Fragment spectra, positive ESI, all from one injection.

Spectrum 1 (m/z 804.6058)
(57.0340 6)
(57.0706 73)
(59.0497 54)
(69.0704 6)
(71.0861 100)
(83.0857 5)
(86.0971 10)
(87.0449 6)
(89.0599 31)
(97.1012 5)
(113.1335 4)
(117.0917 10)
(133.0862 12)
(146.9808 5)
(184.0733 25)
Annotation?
Ion C40H86NO14+, likely [M+NH4]+ of C40H82O14; structure open. Class: Organooxygen compounds. Estimated probability 0.87.
Structure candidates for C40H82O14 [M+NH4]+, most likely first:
- CCCCCCCCOCC(C)OCC(C)OCC(C)OCC(C)OCC(C)OCC(C)OCCOCCOCCOCCOCCOCCOCCO (in silico) 15%
- CCCCCCCCCCOCC(C)OCC(C)OCC(C)OCC(C)OCCOCCOCCOCCOCCOCCOCCOCCOCCO (in silico) 4%
- other 81%
Assigned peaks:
- 184.0733 = C9H12O4+•
- 133.0862 = C6H13O3+
- 117.0917 = C6H13O2+
- 113.1335 = C8H17+
- 97.1012 = C7H13+
- 89.0599 = C4H9O2+
- 87.0449 = C4H7O2+
- 83.0857 = C6H11+
- 71.0861 = C5H11+
- 69.0704 = C5H9+
- 59.0497 = C3H7O+
- 57.0706 = C4H9+
- 57.0340 = C3H5O+

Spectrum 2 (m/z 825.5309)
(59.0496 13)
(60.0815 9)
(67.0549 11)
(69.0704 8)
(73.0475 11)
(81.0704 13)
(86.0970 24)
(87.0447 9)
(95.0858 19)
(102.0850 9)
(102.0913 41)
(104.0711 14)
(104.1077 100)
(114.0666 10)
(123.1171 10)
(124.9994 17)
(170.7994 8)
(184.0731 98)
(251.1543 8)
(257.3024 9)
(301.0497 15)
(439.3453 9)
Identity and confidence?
Fragments with one fitting formula: 123.1171 C9H15+, 104.1077 C5H14NO+, 104.0711 C4H10NO2+, 102.0913 C5H12NO+, 95.0858 C7H11+, 87.0447 C4H7O2+, 86.0970 C5H12N+, 81.0704 C6H9+, 69.0704 C5H9+, 67.0549 C5H7+, 60.0815 C3H10N+, 59.0496 C3H7O+. Possible markers: 104.1077 (choline). No formula scored well. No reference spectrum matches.

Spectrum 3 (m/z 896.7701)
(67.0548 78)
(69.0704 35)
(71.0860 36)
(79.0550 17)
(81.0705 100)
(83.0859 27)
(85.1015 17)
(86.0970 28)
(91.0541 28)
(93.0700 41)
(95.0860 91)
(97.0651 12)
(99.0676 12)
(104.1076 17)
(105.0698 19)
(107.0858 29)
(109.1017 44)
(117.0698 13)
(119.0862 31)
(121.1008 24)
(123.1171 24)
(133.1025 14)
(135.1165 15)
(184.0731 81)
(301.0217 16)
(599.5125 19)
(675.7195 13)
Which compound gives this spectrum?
Fragments with one fitting formula: 135.1165 C10H15+, 123.1171 C9H15+, 121.1008 C9H13+, 119.0862 C9H11+, 117.0698 C9H9+, 109.1017 C8H13+, 107.0858 C8H11+, 105.0698 C8H9+, 104.1076 C5H14NO+, 97.0651 C6H9O+, 95.0860 C7H11+, 93.0700 C7H9+, 91.0541 C7H7+, 86.0970 C5H12N+, 85.1015 C6H13+, 83.0859 C6H11+, 81.0705 C6H9+, 79.0550 C6H7+, 71.0860 C5H11+, 69.0704 C5H9+, 67.0548 C5H7+. Possible markers: 104.1076 (choline), 91.0541 (benzyl or tropylium). No formula scored well. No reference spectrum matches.

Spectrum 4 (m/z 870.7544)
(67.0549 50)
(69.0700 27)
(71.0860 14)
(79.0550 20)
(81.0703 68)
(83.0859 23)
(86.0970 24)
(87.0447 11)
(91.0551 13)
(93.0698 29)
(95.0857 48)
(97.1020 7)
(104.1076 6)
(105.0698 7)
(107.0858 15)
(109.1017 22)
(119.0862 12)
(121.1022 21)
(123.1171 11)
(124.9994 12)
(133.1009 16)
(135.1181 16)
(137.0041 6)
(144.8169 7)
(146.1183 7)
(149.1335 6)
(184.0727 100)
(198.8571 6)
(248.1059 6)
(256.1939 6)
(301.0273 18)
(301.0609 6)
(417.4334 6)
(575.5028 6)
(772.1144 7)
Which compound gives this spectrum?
Fragments with one fitting formula: 146.1183 C7H16NO2+, 133.1009 C10H13+, 123.1171 C9H15+, 119.0862 C9H11+, 109.1017 C8H13+, 107.0858 C8H11+, 105.0698 C8H9+, 104.1076 C5H14NO+, 97.1020 C7H13+, 95.0857 C7H11+, 93.0698 C7H9+, 91.0551 C7H7+, 87.0447 C4H7O2+, 86.0970 C5H12N+, 83.0859 C6H11+, 81.0703 C6H9+, 79.0550 C6H7+, 71.0860 C5H11+, 69.0700 C5H9+, 67.0549 C5H7+. No formula scored well. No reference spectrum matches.

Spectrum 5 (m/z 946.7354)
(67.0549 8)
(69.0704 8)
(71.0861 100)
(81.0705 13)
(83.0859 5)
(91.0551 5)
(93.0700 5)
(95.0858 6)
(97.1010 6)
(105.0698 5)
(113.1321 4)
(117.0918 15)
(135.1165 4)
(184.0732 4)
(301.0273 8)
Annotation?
Fragments with one fitting formula: 117.0918 C6H13O2+, 97.1010 C7H13+, 95.0858 C7H11+, 93.0700 C7H9+, 91.0551 C7H7+, 81.0705 C6H9+, 71.0861 C5H11+, 69.0704 C5H9+, 67.0549 C5H7+. No formula scored well. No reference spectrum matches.

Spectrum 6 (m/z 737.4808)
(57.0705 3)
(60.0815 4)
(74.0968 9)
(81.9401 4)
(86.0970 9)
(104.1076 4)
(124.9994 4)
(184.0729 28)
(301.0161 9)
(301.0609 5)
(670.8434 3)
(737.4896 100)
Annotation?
Fragments with one fitting formula: 104.1076 C5H14NO+, 86.0970 C5H12N+, 74.0968 C4H12N+, 60.0815 C3H10N+, 57.0705 C4H9+. No formula scored well. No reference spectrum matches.

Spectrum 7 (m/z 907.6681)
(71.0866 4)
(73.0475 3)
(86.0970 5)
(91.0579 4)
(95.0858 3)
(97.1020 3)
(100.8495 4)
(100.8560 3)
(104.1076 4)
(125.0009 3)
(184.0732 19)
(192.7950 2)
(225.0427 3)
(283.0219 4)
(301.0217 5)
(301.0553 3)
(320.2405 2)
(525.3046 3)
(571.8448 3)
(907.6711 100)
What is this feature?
Tentatively the lipid SM 50:11;O2 (C55H91N2O6P, [M+H]+). Estimated probability 0.51.
Assigned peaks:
- 907.6711 = precursor
- 225.0427 = C9H10N2O3P+
- 184.0732 = C5H15NO4P+
- 125.0009 = C2H6O4P+
- 104.1076 = C5H14NO+
- 97.1020 = C7H13+
- 95.0858 = C7H11+
- 86.0970 = C5H12N+

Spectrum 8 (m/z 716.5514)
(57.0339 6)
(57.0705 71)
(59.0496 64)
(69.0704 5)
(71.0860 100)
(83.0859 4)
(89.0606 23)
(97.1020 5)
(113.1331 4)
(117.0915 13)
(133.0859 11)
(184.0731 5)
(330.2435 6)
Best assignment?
Ion C36H78NO12+, likely [M+NH4]+ of C36H74O12; structure open. Estimated probability 0.76.
Structure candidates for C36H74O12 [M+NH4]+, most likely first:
- CCCCCCCCOCC(C)OCC(C)OCC(C)OCC(C)OCC(C)OCC(C)OCCOCCOCCOCCOCCO (in silico) 15%
- other 85%
Assigned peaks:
- 330.2435 = C21H32NO2+
- 133.0859 = C6H13O3+
- 117.0915 = C6H13O2+
- 113.1331 = C8H17+
- 97.1020 = C7H13+
- 89.0606 = C4H9O2+
- 83.0859 = C6H11+
- 71.0860 = C5H11+
- 69.0704 = C5H9+
- 59.0496 = C3H7O+
- 57.0705 = C4H9+
- 57.0339 = C3H5O+

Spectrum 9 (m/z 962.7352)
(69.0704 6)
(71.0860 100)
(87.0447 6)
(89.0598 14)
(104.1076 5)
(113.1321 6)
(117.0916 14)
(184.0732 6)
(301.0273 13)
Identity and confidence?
Fragments with one fitting formula: 117.0916 C6H13O2+, 113.1321 C8H17+, 89.0598 C4H9O2+, 87.0447 C4H7O2+, 71.0860 C5H11+, 69.0704 C5H9+. No formula scored well. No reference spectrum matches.

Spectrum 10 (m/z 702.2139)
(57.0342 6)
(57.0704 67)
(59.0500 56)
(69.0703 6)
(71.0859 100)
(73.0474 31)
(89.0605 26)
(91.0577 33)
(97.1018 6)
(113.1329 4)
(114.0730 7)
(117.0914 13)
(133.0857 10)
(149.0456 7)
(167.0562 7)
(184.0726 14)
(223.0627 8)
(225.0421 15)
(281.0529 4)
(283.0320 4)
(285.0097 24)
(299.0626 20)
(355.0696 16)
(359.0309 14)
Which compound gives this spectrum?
Likely siloxane background ion. Estimated probability 0.95.

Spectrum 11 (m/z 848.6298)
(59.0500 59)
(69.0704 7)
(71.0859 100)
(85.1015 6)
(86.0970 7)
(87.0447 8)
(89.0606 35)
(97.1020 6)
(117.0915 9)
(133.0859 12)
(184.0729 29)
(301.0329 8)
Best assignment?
Tentative composition C42H90NO15+. Estimated probability 0.57.
Structure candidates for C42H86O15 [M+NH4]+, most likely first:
- CCCCCCCCOCC(C)OCC(C)OCC(C)OCC(C)OCC(C)OCC(C)OCCOCCOCCOCCOCCOCCOCCOCCO (in silico) 22%
- other 78%
Assigned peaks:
- 184.0729 = C9H12O4+•
- 133.0859 = C6H13O3+
- 117.0915 = C6H13O2+
- 97.1020 = C7H13+
- 89.0606 = C4H9O2+
- 87.0447 = C4H7O2+
- 85.1015 = C6H13+
- 71.0859 = C5H11+
- 69.0704 = C5H9+
- 59.0500 = C3H7O+

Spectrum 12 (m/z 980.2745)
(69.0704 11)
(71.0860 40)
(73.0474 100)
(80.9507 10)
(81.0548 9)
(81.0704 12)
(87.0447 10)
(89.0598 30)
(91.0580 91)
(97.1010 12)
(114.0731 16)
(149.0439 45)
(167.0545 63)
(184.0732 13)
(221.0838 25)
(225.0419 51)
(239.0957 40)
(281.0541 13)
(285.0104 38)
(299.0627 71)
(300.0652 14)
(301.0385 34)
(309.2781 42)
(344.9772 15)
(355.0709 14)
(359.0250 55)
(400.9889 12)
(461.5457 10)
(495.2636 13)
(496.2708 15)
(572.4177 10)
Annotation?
Fragments with one fitting formula: 97.1010 C7H13+, 89.0598 C4H9O2+, 87.0447 C4H7O2+, 81.0704 C6H9+, 71.0860 C5H11+, 69.0704 C5H9+. Possible markers: 89.0598 (polyethylene glycol unit). No formula scored well. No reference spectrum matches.

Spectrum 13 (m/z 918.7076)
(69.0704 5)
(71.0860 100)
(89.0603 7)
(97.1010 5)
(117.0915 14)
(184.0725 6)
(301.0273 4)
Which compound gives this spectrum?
Fragments with one fitting formula: 117.0915 C6H13O2+, 89.0603 C4H9O2+, 71.0860 C5H11+. No formula scored well. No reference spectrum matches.

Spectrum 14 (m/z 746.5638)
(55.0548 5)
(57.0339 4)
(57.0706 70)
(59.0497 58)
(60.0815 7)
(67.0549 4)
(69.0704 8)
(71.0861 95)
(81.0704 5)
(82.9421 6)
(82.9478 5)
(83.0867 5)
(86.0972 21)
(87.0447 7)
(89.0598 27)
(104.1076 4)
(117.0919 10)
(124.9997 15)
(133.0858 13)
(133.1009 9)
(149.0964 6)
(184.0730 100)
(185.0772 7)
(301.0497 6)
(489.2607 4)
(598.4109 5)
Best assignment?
Fragments with one fitting formula: 149.0964 C10H13O+, 133.1009 C10H13+, 117.0919 C6H13O2+, 89.0598 C4H9O2+, 87.0447 C4H7O2+, 86.0972 C5H12N+, 81.0704 C6H9+, 71.0861 C5H11+, 69.0704 C5H9+, 60.0815 C3H10N+, 59.0497 C3H7O+, 57.0706 C4H9+. Possible markers: 89.0598 (polyethylene glycol unit). No formula scored well. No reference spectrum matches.

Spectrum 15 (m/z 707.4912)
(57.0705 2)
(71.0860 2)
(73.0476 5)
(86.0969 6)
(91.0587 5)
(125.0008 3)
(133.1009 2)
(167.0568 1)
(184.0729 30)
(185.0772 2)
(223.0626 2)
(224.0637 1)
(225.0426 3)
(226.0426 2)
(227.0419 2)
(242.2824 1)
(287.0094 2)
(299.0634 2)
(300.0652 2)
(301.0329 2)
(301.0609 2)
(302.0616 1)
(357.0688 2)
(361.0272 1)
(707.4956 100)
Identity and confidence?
Fragments with one fitting formula: 133.1009 C10H13+, 86.0969 C5H12N+, 71.0860 C5H11+, 57.0705 C4H9+. No formula scored well. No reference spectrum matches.

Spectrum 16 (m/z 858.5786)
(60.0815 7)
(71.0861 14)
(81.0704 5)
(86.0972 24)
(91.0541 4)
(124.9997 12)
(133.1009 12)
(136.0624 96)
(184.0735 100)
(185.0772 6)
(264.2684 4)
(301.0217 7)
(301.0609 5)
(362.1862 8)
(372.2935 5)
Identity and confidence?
Fragments with one fitting formula: 133.1009 C10H13+, 86.0972 C5H12N+, 71.0861 C5H11+, 60.0815 C3H10N+. No formula scored well. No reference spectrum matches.

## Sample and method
Species named by the depositors: Rattus norvegicus
Acquired on: Thermo Q Exactive HF-X Orbitrap
Sample: method: positive ion mode, reversed phase HSS T3; material: Rat H9C2 cell line; chromatography: Reversed phase; ACQUITY UPLC HSS T3 (100 x 2.1mm,1.8um)
Title: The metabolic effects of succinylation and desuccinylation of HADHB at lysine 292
